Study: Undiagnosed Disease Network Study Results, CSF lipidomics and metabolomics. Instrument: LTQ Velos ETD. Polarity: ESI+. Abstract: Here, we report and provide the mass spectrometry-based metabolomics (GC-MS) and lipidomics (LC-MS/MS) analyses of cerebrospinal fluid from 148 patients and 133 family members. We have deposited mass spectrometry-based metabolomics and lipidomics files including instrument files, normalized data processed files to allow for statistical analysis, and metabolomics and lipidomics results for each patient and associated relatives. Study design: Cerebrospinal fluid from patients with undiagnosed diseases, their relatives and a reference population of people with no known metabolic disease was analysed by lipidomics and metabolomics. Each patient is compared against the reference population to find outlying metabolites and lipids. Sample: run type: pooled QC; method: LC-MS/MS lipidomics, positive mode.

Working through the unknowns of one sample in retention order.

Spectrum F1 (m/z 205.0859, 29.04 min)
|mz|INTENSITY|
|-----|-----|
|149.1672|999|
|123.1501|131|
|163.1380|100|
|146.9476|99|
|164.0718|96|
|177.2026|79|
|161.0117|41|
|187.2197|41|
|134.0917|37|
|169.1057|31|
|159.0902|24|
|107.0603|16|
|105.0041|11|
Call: Composition C12H13O3+; not identified further. This scan alone may not settle the call. Some main peaks are unassigned, so the spectrum may be mixed.

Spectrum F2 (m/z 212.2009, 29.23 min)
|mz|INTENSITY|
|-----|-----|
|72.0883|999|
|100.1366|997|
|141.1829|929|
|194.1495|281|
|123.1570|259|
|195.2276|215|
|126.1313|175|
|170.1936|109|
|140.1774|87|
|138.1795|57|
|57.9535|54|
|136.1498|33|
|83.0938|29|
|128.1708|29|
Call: Best ion formula, uncertain: C13H26NO+. This scan alone may not settle the call. Some main peaks are unassigned, so the spectrum may be mixed.

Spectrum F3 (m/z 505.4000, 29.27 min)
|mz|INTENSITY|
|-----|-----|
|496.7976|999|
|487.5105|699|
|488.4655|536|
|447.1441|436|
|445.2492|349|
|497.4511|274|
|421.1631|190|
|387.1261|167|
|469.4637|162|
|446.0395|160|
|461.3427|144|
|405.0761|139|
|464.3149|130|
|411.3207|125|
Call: Best ion formula, uncertain: C30H53N2O4+. This scan alone may not settle the call.

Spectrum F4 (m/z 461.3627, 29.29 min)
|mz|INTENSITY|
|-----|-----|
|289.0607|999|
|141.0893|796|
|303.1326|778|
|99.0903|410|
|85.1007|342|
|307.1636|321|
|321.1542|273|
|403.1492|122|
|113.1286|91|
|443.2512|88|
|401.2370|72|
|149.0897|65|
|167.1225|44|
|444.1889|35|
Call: Best ion formula, uncertain: C29H49O4+. Another ion of the same compound would help confirm this. Some main peaks are unassigned, so the spectrum may be mixed.

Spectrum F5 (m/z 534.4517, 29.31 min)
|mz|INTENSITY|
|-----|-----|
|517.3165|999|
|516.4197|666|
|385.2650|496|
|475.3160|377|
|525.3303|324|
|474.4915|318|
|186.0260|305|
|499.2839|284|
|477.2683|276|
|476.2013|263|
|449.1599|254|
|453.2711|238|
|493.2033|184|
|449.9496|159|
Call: Best ion formula, uncertain: C33H60NO4+. This scan alone may not settle the call.

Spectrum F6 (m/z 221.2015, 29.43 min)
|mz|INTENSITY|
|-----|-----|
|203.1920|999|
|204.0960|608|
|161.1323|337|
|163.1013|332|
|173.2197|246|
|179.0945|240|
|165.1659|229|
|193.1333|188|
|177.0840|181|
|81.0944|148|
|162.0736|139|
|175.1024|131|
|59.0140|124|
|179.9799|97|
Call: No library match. No confident formula. Neutral losses: H2O to 203.1920. Small ions: 161.1323 C12H17+.

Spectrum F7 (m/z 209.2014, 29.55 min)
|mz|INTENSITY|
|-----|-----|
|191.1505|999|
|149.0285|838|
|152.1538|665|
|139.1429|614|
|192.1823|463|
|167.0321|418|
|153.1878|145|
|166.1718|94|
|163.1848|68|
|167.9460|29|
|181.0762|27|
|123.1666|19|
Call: Best ion formula, uncertain: C13H25N2+. This scan alone may not settle the call.

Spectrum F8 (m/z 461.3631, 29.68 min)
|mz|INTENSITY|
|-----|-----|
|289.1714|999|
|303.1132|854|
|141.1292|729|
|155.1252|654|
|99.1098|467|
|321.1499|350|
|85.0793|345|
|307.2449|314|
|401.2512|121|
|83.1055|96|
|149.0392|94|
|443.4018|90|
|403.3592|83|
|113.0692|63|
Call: Best ion formula, uncertain: C29H49O4+. Another ion of the same compound would help confirm this. Some main peaks are unassigned, so the spectrum may be mixed.

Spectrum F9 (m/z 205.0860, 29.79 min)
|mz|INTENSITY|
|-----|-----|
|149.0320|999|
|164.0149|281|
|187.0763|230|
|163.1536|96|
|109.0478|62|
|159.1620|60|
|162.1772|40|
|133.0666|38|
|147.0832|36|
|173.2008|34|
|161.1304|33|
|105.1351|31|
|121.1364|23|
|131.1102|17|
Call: Best ion formula, uncertain: C12H13O3+. This scan alone may not settle the call. Some main peaks are unassigned, so the spectrum may be mixed.

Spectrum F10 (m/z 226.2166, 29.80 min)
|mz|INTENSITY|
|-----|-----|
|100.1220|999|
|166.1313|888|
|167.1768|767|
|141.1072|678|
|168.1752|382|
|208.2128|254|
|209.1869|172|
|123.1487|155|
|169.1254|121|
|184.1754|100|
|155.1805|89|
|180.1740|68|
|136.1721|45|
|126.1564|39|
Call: Best ion formula, uncertain: C14H28NO+. This scan alone may not settle the call. Some main peaks are unassigned, so the spectrum may be mixed.

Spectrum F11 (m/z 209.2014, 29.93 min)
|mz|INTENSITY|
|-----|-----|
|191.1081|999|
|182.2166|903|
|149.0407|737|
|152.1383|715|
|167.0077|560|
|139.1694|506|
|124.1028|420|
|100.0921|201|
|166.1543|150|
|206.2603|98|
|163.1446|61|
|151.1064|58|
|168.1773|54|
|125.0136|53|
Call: Composition C13H25N2+; not identified further. This scan alone may not settle the call. Some main peaks are unassigned, so the spectrum may be mixed.

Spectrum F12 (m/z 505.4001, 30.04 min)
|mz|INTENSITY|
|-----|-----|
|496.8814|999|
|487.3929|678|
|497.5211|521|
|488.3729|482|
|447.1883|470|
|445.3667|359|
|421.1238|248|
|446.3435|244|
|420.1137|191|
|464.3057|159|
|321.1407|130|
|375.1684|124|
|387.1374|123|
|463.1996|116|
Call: Best ion formula, uncertain: C30H53N2O4+.

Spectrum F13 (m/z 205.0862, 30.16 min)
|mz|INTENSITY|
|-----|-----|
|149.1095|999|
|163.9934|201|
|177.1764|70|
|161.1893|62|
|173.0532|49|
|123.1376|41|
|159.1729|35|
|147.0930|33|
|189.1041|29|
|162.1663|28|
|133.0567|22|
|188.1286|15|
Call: Best ion formula, uncertain: C12H13O3+. This scan alone may not settle the call. Some main peaks are unassigned, so the spectrum may be mixed.

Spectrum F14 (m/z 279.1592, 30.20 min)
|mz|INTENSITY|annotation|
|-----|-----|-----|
|149.0237|999|C8H5O3+|
|119.9107|15||
|243.1085|14||
Call: Likely formula C16H22O4 ([M+H]+, ion C16H23O4+). Class: Benzene and substituted derivatives.
Possible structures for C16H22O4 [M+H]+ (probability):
0.30 Dibutyl phthalate, CCCCOC(=O)c1ccccc1C(=O)OCCCC
0.06 Diisobutyl phthalate, CC(C)COC(=O)c1ccccc1C(=O)OCC(C)C
0.06 Octyl hydrogen phthalate, CCCCCCCCOC(=O)c1ccccc1C(=O)O
0.58 none of these

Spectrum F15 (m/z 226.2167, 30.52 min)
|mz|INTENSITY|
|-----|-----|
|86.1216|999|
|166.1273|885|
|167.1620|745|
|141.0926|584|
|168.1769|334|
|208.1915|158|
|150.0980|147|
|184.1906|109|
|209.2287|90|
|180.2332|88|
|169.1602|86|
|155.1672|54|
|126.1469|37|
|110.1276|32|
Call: Best ion formula, uncertain: C14H28NO+. This scan alone may not settle the call. Some main peaks are unassigned, so the spectrum may be mixed.

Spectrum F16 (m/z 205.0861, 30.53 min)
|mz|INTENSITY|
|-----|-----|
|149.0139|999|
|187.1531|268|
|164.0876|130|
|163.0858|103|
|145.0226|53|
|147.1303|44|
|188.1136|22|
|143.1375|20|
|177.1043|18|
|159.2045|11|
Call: Best ion formula, uncertain: C12H13O3+. Some main peaks are unassigned, so the spectrum may be mixed.

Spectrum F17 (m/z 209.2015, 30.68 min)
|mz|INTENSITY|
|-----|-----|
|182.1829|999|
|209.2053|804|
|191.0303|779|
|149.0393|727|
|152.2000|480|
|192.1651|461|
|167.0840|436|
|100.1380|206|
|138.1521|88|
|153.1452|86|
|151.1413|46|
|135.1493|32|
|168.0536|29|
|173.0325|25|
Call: Reads as siloxane background ion. This scan alone may not settle the call.

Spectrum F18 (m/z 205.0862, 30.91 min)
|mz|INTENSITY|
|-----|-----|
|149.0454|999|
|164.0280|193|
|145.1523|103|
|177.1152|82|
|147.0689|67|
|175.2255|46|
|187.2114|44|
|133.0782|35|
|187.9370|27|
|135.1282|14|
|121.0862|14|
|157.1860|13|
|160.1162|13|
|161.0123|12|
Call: Best ion formula, uncertain: C12H13O3+. This scan alone may not settle the call. Some main peaks are unassigned, so the spectrum may be mixed.

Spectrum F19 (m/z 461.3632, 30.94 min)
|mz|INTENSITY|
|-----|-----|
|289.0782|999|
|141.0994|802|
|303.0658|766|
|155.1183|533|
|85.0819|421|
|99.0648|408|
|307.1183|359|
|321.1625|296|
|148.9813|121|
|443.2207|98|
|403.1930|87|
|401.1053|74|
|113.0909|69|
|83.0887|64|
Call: Best ion formula, uncertain: C29H49O4+. Another ion of the same compound would help confirm this. Some main peaks are unassigned, so the spectrum may be mixed.

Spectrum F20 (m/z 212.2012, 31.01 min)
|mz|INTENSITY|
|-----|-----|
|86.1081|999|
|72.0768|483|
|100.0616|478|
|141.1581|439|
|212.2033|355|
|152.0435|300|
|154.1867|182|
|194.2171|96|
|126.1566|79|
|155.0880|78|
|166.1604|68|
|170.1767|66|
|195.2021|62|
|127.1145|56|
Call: Best ion formula, uncertain: C13H26NO+. This scan alone may not settle the call. Some main peaks are unassigned, so the spectrum may be mixed.

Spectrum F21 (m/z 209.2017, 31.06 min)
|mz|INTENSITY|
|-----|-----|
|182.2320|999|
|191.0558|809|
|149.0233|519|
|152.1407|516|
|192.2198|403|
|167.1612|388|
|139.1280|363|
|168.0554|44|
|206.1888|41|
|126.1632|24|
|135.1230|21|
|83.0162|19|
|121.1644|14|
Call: Reads as siloxane background ion. This scan alone may not settle the call.

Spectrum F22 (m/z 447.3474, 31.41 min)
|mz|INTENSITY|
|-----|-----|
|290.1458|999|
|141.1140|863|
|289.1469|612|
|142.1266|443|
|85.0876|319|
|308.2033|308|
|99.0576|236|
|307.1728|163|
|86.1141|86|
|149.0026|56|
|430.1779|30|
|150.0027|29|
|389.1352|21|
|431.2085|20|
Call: Best ion formula, uncertain: C28H47O4+. This scan alone may not settle the call. Some main peaks are unassigned, so the spectrum may be mixed.

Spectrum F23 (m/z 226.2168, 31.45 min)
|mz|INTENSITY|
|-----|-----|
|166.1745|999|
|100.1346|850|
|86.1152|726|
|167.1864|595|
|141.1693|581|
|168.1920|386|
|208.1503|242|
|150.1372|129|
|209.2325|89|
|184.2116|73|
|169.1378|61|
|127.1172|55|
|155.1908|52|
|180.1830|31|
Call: Best ion formula, uncertain: C14H28NO+. This scan alone may not settle the call. Some main peaks are unassigned, so the spectrum may be mixed.

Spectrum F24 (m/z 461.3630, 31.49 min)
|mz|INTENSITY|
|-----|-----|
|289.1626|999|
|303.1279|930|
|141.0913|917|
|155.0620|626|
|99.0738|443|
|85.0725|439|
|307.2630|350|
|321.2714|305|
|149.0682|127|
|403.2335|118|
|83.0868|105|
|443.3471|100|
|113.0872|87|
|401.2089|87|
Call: Best ion formula, uncertain: C29H49O4+. Some main peaks are unassigned, so the spectrum may be mixed.

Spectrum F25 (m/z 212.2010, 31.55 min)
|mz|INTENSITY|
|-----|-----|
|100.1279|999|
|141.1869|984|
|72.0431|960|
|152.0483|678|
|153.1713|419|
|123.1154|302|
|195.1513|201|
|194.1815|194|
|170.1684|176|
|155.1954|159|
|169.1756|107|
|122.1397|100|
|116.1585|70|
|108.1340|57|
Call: Best ion formula, uncertain: C13H26NO+. Some main peaks are unassigned, so the spectrum may be mixed.

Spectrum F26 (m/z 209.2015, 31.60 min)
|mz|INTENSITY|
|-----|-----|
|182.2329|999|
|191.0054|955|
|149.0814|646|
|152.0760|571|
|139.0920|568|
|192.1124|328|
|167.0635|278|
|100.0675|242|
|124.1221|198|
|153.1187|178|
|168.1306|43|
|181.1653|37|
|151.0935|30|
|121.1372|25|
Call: Best ion formula, uncertain: C13H25N2+. This scan alone may not settle the call. Some main peaks are unassigned, so the spectrum may be mixed.

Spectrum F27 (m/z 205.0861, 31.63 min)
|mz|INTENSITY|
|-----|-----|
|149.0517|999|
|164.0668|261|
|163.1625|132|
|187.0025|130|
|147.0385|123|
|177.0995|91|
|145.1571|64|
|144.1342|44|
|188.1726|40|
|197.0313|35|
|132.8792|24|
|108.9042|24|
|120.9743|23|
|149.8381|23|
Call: Best ion formula, uncertain: C12H13O3+. This scan alone may not settle the call. Some main peaks are unassigned, so the spectrum may be mixed.

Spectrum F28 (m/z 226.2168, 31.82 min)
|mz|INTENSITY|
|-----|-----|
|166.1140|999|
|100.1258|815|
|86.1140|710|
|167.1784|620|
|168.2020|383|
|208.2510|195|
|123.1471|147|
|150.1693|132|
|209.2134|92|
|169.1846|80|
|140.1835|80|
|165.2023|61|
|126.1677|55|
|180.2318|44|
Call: Best ion formula, uncertain: C14H28NO+. This scan alone may not settle the call. Some main peaks are unassigned, so the spectrum may be mixed.

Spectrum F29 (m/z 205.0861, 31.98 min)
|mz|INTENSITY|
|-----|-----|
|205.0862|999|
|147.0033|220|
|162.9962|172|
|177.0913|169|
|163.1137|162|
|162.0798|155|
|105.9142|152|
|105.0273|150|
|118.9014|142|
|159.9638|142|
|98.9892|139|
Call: Composition C12H13O3+; not identified further. This scan alone may not settle the call.
